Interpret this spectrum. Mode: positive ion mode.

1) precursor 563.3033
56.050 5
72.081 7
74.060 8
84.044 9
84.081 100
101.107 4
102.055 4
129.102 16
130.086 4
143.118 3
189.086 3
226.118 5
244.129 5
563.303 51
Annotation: By mass alone: 129.102 C6H13N2O+, 84.081 C5H10N+, 84.044 C4H6NO+, 74.060 C3H8NO+, 72.081 C4H10N+. Possible markers: 84.081 (lysine or pipecolate immonium). Formula: undetermined. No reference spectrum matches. Retention 65 s.

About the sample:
Organism or sample type: Mus musculus
Instrument: Q Exactive
Sample metadata: material: feces; extract: 70% methanol; genotype: wild type
Study: BAAT knockout mouse metabolome
